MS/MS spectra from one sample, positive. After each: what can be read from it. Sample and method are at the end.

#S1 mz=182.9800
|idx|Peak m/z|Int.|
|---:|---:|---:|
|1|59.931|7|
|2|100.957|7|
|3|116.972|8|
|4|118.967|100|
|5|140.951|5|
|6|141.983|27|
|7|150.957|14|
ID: Likely inorganic or metal-containing ion. tR 11.8 min.

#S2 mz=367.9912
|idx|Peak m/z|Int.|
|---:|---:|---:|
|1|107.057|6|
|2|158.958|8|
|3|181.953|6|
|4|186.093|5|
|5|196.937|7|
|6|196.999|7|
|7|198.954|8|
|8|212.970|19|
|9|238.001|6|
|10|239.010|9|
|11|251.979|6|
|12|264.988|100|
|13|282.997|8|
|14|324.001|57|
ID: Reads as iron adduct ion (FeC9H14NO11+). tR 11.8 min.

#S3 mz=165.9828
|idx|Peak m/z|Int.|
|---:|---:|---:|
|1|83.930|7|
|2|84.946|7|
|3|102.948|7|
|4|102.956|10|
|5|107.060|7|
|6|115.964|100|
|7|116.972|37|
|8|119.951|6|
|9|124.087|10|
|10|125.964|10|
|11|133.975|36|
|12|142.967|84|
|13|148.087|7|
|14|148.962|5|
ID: Likely inorganic or metal-containing ion. tR 11.8 min.

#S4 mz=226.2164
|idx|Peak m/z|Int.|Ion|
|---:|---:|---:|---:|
|1|55.055|9|C4H7+ (loss of C10H21NO)|
|2|60.045|39|C2H6NO+ (loss of C12H22)|
|3|69.070|32|C5H9+ (loss of C9H19NO)|
|4|83.085|15|C6H11+ (loss of C8H17NO)|
|5|97.101|14|C7H13+ (loss of C7H15NO)|
|6|114.956|16||
|7|115.964|10||
|8|116.972|8||
|9|117.980|10||
|10|132.967|17||
|11|161.969|43||
|12|184.205|69|C12H26N+ (loss of C2H2O)|
|13|220.884|7||
|14|226.216|100|precursor|
ID: Tentative composition C14H28NO+. tR 11.9 min.
Structure candidates, most likely first: N-[(E)-dodec-2-enyl]acetamide, CCCCCCCCCC=CCNC(C)=O as [M+H]+ (14%); Clavaminol c, CCCCCCCCCC(O)C(C)NC(C)=O as [M+H-H2O]+ (3%); something else (83%)

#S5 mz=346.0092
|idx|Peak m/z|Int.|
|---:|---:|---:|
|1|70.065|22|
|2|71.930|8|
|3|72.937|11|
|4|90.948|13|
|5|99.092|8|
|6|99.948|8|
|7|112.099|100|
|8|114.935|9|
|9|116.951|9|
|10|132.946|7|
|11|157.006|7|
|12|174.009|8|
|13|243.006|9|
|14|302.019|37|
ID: Reads as iron adduct ion (FeC10H14N2O8+). tR 11.9 min.

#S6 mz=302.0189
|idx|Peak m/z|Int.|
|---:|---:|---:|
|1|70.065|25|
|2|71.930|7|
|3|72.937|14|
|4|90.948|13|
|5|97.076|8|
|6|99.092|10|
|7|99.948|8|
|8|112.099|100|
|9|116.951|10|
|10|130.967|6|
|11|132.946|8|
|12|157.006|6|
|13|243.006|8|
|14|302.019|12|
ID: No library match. No formula scored well. Low-mass fragments fit 99.092 C5H11N2+, 97.076 C5H9N2+, 70.065 C4H8N+. tR 11.9 min.

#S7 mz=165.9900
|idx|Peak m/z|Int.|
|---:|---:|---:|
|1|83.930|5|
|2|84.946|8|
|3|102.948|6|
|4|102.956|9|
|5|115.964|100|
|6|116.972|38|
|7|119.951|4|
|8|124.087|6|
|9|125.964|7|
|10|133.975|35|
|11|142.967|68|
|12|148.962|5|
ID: Likely inorganic or metal-containing ion. tR 11.9 min.

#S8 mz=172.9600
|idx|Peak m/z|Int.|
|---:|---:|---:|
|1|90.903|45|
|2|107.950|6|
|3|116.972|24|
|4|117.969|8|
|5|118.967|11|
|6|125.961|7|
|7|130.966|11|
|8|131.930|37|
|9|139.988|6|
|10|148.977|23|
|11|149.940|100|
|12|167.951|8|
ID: Likely inorganic or metal-containing ion. tR 11.9 min.

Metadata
Source: Homo sapiens
Instrument: Q Exactive
Material: blood plasma
Sampling clock time: 23:15
Extract: methanol-water (4:1)
Time: Visit2
Method: C18 positive mode Q Exactive
Clinical group: sleep deprivation
Data set: ONR Primary - Human-Plasma
Repository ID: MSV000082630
